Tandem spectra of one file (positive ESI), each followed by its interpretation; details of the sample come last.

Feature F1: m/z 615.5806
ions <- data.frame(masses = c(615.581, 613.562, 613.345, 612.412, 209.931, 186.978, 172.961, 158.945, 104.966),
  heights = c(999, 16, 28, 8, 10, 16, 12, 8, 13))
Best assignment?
Likely inorganic or metal-containing ion. A better scan would help confirm this. Confidence 0.78. tR 9.1 min.

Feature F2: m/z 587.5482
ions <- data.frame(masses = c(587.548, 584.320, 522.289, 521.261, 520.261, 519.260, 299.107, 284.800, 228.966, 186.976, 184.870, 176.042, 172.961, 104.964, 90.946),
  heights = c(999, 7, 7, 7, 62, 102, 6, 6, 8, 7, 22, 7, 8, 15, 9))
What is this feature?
Likely inorganic or metal-containing ion. A better scan would help confirm this. Confidence 0.78. tR 7.1 min.

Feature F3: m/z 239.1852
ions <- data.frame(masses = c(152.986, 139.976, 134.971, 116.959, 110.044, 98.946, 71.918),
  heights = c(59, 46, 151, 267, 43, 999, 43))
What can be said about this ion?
Likely inorganic or metal-containing ion. Confidence 0.80. tR 4.7 min.

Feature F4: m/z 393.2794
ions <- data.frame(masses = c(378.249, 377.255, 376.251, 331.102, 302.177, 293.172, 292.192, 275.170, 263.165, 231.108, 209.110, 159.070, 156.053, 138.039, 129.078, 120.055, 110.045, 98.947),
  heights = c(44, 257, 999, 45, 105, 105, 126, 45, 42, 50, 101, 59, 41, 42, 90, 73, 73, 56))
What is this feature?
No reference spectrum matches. Formula candidates: C19H41N2O4S+ (46% of fragment height). Losses from the precursor: NH3 to 376.251. tR 4.5 min.

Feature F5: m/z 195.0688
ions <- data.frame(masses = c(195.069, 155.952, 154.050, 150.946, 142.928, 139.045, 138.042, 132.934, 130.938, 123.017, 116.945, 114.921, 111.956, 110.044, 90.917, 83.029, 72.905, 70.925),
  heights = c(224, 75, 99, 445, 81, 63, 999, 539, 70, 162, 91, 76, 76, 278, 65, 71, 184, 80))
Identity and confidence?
Likely inorganic or metal-containing ion. A better scan would help confirm this. Confidence 0.78. tR 9.5 min.

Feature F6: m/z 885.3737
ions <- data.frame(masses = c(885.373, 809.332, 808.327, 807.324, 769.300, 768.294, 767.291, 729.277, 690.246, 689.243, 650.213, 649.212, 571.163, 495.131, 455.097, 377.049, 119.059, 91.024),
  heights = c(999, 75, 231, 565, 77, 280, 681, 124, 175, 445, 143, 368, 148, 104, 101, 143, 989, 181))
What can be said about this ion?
Best ion formula, uncertain: C42H61O20+. This ion alone may not settle the call. tR 6.6 min.

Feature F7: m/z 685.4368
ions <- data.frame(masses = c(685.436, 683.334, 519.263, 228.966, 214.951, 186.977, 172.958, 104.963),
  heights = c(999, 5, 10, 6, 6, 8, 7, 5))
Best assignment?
Best ion formula, uncertain: C42H63NaO4P+. This ion alone may not settle the call. tR 8.1 min.

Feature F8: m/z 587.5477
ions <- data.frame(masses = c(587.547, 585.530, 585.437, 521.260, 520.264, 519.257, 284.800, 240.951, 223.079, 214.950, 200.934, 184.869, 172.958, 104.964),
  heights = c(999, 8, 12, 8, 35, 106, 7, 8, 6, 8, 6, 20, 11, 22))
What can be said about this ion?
Likely inorganic or metal-containing ion. A better scan would help confirm this. Confidence 0.78. tR 7.1 min.

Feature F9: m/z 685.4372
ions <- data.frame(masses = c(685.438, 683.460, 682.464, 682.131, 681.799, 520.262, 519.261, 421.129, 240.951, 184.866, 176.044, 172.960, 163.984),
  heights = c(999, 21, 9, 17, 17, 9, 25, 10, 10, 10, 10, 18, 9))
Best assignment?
Best ion formula, uncertain: C42H63NaO4P+. This ion alone may not settle the call. tR 6.9 min.

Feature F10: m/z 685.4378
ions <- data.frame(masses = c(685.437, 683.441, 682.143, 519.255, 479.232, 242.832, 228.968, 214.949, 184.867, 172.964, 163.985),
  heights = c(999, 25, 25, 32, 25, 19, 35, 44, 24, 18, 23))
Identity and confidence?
Best ion formula, uncertain: C42H63NaO4P+. This ion alone may not settle the call. tR 6.6 min.

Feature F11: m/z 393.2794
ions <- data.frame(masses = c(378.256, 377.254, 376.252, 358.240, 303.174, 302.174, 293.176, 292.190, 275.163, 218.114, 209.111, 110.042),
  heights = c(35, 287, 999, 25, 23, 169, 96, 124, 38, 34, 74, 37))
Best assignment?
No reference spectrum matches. Formula candidates: C19H41N2O4S+ (43% of fragment height). Top candidate: [M+H]+ of C19H40N2O4S. Under C19H41N2O4S+: assigned ions: 376.252 C19H38NO4S+, 209.111 C11H17N2S+. Losses from the precursor: NH3 to 376.252. tR 4.4 min.

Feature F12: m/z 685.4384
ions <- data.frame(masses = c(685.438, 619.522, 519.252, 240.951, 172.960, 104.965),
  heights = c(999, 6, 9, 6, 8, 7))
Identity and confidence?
Best ion formula, uncertain: C42H63NaO4P+. This ion alone may not settle the call. tR 8.1 min.

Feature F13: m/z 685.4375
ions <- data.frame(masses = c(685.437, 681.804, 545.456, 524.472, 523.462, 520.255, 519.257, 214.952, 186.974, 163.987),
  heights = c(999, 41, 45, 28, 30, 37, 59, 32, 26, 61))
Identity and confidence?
Best ion formula, uncertain: C42H63NaO4P+. This ion alone may not settle the call. tR 6.5 min.

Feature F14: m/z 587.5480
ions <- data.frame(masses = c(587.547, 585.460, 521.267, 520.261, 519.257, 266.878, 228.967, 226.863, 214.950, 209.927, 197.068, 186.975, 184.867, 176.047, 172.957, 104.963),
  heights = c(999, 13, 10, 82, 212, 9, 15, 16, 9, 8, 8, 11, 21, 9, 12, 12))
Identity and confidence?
Likely inorganic or metal-containing ion. A better scan would help confirm this. Confidence 0.78. tR 7.0 min.

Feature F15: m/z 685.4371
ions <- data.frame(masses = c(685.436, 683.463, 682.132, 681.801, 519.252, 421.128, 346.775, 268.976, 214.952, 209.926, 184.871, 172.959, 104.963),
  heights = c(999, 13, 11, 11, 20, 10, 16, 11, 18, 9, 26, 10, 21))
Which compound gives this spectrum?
Best ion formula, uncertain: C42H63NaO4P+. This ion alone may not settle the call. tR 6.9 min.

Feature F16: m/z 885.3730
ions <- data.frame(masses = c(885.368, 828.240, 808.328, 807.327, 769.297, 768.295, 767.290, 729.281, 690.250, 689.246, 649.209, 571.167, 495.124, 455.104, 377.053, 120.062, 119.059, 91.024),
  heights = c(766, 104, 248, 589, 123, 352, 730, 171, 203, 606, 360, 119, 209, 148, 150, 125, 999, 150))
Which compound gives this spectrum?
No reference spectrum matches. Formula: undetermined. Losses from the precursor: C6H6 to 807.327. tR 6.7 min.

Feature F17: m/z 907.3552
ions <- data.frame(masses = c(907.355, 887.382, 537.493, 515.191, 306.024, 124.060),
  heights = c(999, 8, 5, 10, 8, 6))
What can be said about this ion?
Best ion formula, uncertain: C42H60NaO20+. A better scan would help confirm this. tR 6.7 min.

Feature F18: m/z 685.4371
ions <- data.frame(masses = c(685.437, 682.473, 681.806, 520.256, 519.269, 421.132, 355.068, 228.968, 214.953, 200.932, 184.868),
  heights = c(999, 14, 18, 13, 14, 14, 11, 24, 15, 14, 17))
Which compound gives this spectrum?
Best ion formula, uncertain: C42H63NaO4P+. This ion alone may not settle the call. tR 6.9 min.

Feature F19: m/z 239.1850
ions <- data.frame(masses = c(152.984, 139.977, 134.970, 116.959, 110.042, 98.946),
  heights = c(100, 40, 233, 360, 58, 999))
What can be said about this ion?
Likely inorganic or metal-containing ion. Confidence 0.80. tR 4.8 min.

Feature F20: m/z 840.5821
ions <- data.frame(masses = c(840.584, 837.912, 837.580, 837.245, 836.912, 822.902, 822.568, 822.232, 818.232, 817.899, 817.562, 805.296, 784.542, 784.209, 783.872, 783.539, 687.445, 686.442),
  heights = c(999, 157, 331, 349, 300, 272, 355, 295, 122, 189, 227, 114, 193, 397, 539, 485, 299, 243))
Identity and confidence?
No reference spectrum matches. Formula: undetermined. Losses from the precursor: H2O to 822.568. tR 8.3 min.

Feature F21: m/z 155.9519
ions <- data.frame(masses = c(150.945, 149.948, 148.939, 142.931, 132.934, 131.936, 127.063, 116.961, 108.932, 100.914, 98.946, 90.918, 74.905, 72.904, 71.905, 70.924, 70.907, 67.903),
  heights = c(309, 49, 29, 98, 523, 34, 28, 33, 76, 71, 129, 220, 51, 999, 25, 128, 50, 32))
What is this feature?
Likely inorganic or metal-containing ion. Confidence 0.80. tR 9.5 min.

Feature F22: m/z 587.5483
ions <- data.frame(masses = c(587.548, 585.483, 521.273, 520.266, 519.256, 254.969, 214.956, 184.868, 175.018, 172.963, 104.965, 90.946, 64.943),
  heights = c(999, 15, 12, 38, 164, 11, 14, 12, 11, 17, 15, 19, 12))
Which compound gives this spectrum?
Likely inorganic or metal-containing ion. A better scan would help confirm this. Confidence 0.78. tR 7.0 min.

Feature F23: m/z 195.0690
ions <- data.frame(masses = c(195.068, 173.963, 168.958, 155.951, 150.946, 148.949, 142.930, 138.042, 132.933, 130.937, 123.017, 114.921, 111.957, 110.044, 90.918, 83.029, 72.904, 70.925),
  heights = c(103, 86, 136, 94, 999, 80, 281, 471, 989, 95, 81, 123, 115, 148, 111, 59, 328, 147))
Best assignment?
Likely inorganic or metal-containing ion. Confidence 0.80. tR 9.5 min.

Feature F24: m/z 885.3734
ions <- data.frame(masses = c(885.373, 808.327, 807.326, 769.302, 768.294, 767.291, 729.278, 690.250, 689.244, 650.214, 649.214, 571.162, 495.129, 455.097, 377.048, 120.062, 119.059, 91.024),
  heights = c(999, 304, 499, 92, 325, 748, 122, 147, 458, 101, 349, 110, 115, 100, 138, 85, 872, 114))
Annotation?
Best ion formula, uncertain: C42H61O20+. This ion alone may not settle the call. tR 6.6 min.

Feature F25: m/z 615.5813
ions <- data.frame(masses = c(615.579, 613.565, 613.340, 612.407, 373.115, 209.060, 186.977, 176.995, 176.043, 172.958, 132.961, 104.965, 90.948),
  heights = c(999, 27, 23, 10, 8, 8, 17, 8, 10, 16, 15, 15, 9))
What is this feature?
Likely inorganic or metal-containing ion. A better scan would help confirm this. Confidence 0.78. tR 9.0 min.

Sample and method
Source: Paenibacillus
MS platform: impact HD
Study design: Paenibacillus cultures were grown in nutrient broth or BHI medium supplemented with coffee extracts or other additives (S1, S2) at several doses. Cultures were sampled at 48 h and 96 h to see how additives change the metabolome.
Run details: medium: Nutrient Broth; time: 48 h; treatment: coffee extract; material: bacterial culture extract
Title: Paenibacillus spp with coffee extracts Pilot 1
